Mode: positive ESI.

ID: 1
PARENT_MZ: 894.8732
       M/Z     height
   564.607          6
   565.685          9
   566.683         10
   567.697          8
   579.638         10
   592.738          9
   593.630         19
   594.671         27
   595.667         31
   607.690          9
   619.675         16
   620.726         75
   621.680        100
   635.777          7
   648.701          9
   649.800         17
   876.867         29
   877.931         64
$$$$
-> Ion formula probably C57H114NO5+. What was isolated is the M+2 isotope of that ion. Retention time: 4417 s.

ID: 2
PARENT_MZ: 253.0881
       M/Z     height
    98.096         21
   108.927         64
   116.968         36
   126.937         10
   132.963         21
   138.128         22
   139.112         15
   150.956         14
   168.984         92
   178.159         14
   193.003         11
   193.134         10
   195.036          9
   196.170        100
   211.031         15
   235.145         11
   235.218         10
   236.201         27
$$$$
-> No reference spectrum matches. No formula scored well. Fragments with one fitting formula: 139.112 C9H15O+. Retention time: 4507 s.

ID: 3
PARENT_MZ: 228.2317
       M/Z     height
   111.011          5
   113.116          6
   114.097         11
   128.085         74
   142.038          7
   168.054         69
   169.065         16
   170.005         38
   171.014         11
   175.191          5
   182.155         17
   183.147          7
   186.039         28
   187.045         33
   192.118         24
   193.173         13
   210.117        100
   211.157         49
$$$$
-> Ion formula probably C14H30NO+. Some main peaks are unassigned, so the spectrum may be mixed. Retention time: 4640 s.

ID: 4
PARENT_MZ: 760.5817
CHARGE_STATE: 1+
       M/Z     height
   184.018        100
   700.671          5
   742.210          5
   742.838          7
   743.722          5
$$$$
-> The ion is C42H83NO8P+. A better scan would help confirm this. Some main peaks are unassigned, so the spectrum may be mixed. Retention time: 4561 s.

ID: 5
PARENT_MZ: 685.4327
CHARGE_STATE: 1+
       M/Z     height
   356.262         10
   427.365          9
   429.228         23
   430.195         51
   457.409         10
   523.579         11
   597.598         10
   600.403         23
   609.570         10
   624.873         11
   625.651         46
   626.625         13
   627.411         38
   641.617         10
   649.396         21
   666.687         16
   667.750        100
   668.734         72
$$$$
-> The ion is C42H63NaO4P+. This ion alone may not settle the call. Retention time: 4642 s.

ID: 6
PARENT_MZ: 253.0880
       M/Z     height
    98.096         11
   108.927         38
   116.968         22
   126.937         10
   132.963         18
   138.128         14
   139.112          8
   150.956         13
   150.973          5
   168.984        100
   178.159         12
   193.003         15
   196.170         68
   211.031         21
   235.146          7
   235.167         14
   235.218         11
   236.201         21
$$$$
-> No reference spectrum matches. No formula scored well. Fragments with one fitting formula: 139.112 C9H15O+. Retention time: 4572 s.

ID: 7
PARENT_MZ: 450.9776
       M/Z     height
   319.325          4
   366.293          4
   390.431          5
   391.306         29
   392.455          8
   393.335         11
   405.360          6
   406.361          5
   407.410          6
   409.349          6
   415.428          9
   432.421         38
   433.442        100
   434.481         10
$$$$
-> Likely inorganic or metal-containing ion. A better scan would help confirm this. Retention time: 4598 s.

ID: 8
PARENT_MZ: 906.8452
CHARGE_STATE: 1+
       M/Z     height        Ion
   577.585         18
   579.585         14
   605.624        100 C41H81O2+
   606.655          4 C41H84NO+
   607.602         50 C40H79O3+
   633.605         27
   635.637         11
   661.666          5
   889.865          7
$$$$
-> Ion formula probably C57H112NO6+. Retention time: 4376 s.

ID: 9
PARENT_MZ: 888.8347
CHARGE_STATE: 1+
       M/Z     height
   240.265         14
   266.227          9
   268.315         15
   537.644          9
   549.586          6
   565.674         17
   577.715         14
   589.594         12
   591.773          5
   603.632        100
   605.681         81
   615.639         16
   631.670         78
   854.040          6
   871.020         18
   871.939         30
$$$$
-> Ion formula probably C57H110NO5+. Retention time: 4371 s.

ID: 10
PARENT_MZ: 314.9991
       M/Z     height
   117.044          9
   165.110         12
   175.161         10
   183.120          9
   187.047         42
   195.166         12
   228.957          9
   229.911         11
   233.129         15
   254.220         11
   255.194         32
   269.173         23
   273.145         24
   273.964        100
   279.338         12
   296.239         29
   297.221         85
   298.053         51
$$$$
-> Likely inorganic or metal-containing ion. A better scan would help confirm this. Retention time: 4634 s.

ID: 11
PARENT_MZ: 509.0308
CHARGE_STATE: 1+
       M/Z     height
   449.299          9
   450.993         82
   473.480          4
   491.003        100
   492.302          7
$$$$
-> Likely inorganic or metal-containing ion. A better scan would help confirm this. Retention time: 4589 s.

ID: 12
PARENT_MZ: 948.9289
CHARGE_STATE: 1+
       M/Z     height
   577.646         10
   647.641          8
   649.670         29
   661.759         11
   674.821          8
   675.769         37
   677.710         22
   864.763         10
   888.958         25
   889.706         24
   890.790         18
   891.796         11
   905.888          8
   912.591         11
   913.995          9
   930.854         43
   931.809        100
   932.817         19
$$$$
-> Ion formula probably C61H122NO5+. Retention time: 4511 s.

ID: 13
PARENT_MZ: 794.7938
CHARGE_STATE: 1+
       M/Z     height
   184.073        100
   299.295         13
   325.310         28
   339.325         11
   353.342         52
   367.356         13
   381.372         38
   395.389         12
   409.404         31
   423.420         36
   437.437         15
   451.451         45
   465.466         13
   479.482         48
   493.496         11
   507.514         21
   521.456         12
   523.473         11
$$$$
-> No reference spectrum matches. No formula scored well. Retention time: 4411 s.

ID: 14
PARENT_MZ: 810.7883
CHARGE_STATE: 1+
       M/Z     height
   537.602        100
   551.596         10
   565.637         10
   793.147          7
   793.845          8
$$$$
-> Ion formula probably C51H104NO5+. A better scan would help confirm this. Retention time: 4346 s.

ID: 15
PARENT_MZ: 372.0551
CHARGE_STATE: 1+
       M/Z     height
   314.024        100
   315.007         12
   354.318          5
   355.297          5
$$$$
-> Likely inorganic or metal-containing ion. A better scan would help confirm this. Retention time: 4638 s.

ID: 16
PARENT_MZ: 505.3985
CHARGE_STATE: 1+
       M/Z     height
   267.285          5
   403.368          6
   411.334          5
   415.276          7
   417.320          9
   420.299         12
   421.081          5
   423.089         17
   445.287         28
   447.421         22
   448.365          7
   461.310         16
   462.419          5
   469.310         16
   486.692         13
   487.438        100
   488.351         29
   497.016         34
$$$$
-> Ion formula probably C30H53N2O4+. A better scan would help confirm this. Some main peaks are unassigned, so the spectrum may be mixed. Retention time: 4688 s.

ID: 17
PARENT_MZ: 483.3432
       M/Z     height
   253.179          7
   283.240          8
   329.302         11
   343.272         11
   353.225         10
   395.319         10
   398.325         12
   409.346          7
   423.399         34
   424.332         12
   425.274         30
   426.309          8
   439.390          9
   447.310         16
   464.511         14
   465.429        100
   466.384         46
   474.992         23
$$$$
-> Ion formula probably C29H48NaO4+. This ion alone may not settle the call. Retention time: 4600 s.

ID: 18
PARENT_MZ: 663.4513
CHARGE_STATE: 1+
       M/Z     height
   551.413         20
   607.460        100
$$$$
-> The ion is C42H64O4P+. A better scan would help confirm this. Retention time: 4399 s.

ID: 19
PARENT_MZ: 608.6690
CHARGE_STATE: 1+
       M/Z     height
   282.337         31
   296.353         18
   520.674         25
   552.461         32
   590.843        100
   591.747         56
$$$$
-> The ion is C41H86NO+. A better scan would help confirm this. Retention time: 4470 s.

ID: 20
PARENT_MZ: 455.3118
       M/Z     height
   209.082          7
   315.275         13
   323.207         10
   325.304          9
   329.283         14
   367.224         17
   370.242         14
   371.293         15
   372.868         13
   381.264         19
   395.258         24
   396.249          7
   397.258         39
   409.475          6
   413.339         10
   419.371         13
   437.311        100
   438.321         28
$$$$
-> Ion formula probably C27H44NaO4+. This ion alone may not settle the call. Retention time: 4633 s.

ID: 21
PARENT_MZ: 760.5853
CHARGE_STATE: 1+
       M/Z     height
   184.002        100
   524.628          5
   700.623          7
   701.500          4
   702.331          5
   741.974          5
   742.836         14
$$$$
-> The ion is C42H83NO8P+. A better scan would help confirm this. Retention time: 4684 s.

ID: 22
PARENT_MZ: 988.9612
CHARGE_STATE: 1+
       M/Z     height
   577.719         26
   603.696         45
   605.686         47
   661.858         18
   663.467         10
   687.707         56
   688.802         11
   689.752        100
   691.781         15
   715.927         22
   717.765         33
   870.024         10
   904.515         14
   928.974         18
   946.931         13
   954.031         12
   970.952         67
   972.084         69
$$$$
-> Ion formula probably C64H126NO5+. Retention time: 4503 s.

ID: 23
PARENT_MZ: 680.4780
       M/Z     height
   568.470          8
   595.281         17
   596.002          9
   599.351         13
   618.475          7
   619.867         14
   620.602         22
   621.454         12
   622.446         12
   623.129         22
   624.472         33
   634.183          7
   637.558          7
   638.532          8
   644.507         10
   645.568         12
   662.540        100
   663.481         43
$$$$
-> Ion formula probably C42H67NO4P+. This ion alone may not settle the call. Retention time: 4678 s.

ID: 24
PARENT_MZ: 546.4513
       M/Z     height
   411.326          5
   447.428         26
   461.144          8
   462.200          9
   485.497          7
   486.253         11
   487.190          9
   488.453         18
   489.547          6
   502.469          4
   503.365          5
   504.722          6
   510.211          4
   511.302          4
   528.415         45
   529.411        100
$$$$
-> Ion formula probably C34H60NO4+. A better scan would help confirm this. Retention time: 4685 s.

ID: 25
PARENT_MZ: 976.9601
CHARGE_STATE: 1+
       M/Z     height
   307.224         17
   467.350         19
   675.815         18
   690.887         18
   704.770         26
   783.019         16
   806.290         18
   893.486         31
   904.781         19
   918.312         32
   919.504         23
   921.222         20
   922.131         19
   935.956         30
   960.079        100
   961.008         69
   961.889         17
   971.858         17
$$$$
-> Ion formula probably C63H126NO5+. A better scan would help confirm this. Some main peaks are unassigned, so the spectrum may be mixed. Retention time: 4518 s.

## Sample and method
Species: Homo sapiens
Acquired on: LTQ Orbitrap Velos
Sample: material: Calu-3 2B4 cells; treatment: MERS-CoV expressing RFP infection; method: lipidomics, positive mode; time: 24 hours
Study: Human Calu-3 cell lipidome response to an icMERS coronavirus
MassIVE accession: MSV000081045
